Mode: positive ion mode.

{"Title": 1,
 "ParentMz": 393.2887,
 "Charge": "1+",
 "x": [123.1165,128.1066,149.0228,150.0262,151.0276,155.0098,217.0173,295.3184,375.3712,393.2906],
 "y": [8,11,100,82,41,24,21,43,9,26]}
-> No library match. Formula: undetermined. Low-mass fragments fit 128.1066 C7H14NO+, 123.1165 C9H15+. RT 31.7 min.

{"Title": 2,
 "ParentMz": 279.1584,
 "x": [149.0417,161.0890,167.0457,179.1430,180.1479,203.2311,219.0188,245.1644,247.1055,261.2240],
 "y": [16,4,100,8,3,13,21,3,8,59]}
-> The ion is C16H23O4+. This scan alone may not settle the call. Much of the strong signal is not assigned to this ion. RT 31.8 min.

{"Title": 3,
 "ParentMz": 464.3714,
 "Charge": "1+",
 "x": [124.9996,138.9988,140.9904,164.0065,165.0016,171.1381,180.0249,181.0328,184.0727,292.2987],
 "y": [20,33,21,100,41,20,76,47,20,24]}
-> Tentative composition C28H50NO4+. This scan alone may not settle the call. Much of the strong signal is not assigned to this ion. RT 31.6 min.

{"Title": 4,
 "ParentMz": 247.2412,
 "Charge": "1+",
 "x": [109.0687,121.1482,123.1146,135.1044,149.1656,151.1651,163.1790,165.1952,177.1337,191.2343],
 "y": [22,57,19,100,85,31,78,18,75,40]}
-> The ion is C18H31+. This scan alone may not settle the call. Much of the strong signal is not assigned to this ion. RT 31.8 min.

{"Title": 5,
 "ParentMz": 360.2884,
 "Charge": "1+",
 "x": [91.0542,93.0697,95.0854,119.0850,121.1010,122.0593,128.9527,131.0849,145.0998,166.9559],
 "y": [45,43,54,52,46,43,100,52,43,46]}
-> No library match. Formula: undetermined. Low-mass fragments fit 131.0849 C10H11+, 121.1010 C9H13+, 119.0850 C9H11+, 95.0854 C7H11+, 93.0697 C7H9+, 91.0542 C7H7+. RT 32.3 min.

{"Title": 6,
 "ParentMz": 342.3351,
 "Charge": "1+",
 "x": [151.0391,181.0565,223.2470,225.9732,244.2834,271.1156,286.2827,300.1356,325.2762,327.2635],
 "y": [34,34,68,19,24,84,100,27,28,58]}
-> Tentative composition C21H44NO2+. RT 31.9 min.

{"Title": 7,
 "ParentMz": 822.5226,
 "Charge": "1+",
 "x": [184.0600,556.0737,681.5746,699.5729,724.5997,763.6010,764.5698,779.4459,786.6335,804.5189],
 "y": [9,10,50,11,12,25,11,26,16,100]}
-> Tentative composition C45H77NO10P+. This scan alone may not settle the call. RT 31.8 min.

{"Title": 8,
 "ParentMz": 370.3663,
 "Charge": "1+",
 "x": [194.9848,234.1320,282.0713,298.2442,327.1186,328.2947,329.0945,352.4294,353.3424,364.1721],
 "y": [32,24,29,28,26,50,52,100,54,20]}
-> Tentative composition C23H48NO2+. Much of the strong signal is not assigned to this ion. RT 31.9 min.

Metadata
Sample origin: Mus musculus
Mass spectrometer: LTQ Orbitrap Velos
Preparation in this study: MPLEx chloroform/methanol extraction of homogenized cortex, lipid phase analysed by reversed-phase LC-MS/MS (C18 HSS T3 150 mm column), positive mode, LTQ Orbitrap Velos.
This injection: extract: MPLEx chloroform/methanol, lipid phase; strain: C57BL/6J; method: LC-MS/MS lipidomics, positive mode, C18 150 mm; treatment: West Nile virus E218A mutant; time: 2 days; material: brain cortex
Title: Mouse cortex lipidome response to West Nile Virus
